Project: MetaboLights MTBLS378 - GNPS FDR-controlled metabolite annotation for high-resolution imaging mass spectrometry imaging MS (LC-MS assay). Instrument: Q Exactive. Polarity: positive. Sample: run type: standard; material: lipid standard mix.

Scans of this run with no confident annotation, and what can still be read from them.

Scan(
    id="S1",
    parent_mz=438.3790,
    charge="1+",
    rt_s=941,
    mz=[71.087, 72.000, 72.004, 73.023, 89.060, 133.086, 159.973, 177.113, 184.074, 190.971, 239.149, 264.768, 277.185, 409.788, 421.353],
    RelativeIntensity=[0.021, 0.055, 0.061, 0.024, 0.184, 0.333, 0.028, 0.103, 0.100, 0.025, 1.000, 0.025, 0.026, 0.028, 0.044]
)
Ion C23H52NO6+, likely [M+NH4]+ of C23H48O6; structure open. Class: Organooxygen compounds. Estimated probability 0.89.
Peak formulas, by exact mass: 239.149 C10H23O6+; 421.353 C23H49O6+ (loss of NH3)
Chance of each structure for C23H48O6 [M+NH4]+: 2-[2-[2-[2-(2-tridecoxyethoxy)ethoxy]ethoxy]ethoxy]ethanol, CCCCCCCCCCCCCOCCOCCOCCOCCOCCO, p=15%; CCCCCCCCCCCC(C)OCCOCCOCCOCCOCCO (in silico), p=5%; not listed, p=80%

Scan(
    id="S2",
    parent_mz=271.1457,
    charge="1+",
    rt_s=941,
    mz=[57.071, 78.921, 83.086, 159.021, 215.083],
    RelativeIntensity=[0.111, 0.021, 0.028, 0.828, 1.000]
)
Ion C14H24O3P+, likely [M+H]+ of C14H23O3P; structure open. Class: Benzene and substituted derivatives. Estimated probability 0.87.
Peak formulas, by exact mass: 57.071 C4H9+; 159.021 C6H8O3P+; 215.083 C10H16O3P+ (loss of C4H8)
Chance of each structure for C14H23O3P [M+H]+: (2,4-ditert-butylphenyl) dihydrogen phosphite, CC(C)(C)c1ccc(OP(O)O)c(C(C)(C)C)c1, p=20%; not listed, p=80%

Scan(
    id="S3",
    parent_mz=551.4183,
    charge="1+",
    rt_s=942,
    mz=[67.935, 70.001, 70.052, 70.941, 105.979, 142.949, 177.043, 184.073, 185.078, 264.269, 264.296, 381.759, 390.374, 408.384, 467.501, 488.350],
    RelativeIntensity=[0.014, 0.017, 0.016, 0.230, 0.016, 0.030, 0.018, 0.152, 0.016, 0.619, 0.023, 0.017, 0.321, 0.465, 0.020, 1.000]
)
Best ion formula, uncertain: C28H60N2O6P+. Estimated probability 0.67.
Peak formulas, by exact mass: 264.269 C18H34N+; 390.374 C26H48NO+; 408.384 C26H50NO2+; 488.350 C26H51NO5P+ (loss of C2H9NO)
Chance of each structure for C28H56NO6P [M+NH4]+: CCCCCCCCCCCCCC=CC(O)C(COP(=O)(O)OCC)NC(=O)CCCCCCC (in silico), p=9%; not listed, p=91%

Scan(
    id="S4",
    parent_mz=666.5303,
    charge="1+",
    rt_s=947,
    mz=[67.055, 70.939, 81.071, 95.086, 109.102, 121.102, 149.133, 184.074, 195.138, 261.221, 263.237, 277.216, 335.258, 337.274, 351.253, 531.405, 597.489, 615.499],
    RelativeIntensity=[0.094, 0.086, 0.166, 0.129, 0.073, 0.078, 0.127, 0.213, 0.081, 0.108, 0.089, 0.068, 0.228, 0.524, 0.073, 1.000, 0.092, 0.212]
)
Best ion formula, uncertain: C39H72NO7+. Estimated probability 0.74.
Peak formulas, by exact mass: 67.055 C5H7+; 81.071 C6H9+; 95.086 C7H11+; 109.102 C8H13+; 121.102 C9H13+; 149.133 C11H17+; 195.138 C12H19O2+; 261.221 C18H29O+; 263.237 C18H31O+; 277.216 C18H29O2+; 335.258 C21H35O3+; 337.274 C21H37O3+; 351.253 C21H35O4+

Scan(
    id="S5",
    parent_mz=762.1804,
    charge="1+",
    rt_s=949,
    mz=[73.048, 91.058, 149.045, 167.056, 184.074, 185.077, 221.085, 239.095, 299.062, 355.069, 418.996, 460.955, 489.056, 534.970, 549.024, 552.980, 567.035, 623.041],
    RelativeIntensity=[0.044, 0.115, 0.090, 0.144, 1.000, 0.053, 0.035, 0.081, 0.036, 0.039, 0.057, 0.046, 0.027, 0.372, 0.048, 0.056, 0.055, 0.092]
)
Reads as siloxane background ion. This scan alone may not settle the call. Estimated probability 0.93.

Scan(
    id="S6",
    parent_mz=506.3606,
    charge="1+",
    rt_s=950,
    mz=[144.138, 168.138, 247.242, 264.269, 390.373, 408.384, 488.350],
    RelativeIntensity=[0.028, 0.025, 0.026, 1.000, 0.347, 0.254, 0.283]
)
Likely the lipid CerP 26:1;O2 (C26H52NO6P, [M+H]+). Estimated probability 0.80.
Peak formulas, by exact mass: 264.269 C18H34N+; 408.384 C26H50NO2+ (loss of H3PO4); 488.350 C26H51NO5P+ (loss of H2O)

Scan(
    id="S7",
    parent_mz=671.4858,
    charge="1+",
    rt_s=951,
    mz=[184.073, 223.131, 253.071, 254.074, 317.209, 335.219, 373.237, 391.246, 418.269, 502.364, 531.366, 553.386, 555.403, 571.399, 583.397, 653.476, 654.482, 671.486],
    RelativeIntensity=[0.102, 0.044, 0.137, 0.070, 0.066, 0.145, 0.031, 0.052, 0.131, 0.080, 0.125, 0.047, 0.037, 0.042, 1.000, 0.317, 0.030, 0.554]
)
Best ion formula, uncertain: C39H68NaO7+.
Peak formulas, by exact mass: 223.131 C11H20NaO3+; 253.071 C12H13O6+; 317.209 C18H30NaO3+; 335.219 C18H32NaO4+; 391.246 C21H36NaO5+; 418.269 C23H39NaO5+•; 531.366 C30H52NaO6+; 553.386 C33H54NaO5+; 571.399 C33H56NaO6+; 583.397 C34H56NaO6+ (loss of C5H12O); 653.476 C39H66NaO6+ (loss of H2O); 671.486 precursor

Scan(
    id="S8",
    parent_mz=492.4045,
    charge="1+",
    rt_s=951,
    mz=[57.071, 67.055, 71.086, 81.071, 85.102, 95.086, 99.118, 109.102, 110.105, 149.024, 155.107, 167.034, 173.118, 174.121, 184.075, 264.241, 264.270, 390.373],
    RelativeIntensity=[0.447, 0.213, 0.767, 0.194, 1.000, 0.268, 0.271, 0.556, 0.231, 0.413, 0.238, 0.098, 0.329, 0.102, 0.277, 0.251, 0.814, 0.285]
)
Best ion formula, uncertain: C30H54NO4+. Estimated probability 0.80.
Peak formulas, by exact mass: 57.071 C4H9+; 67.055 C5H7+; 71.086 C5H11+; 81.071 C6H9+; 85.102 C6H13+; 95.086 C7H11+; 99.118 C7H15+; 109.102 C8H13+; 149.024 C8H5O3+; 155.107 C9H15O2+; 167.034 C8H7O4+; 173.118 C9H17O3+; 264.270 C18H34N+; 390.373 C26H48NO+
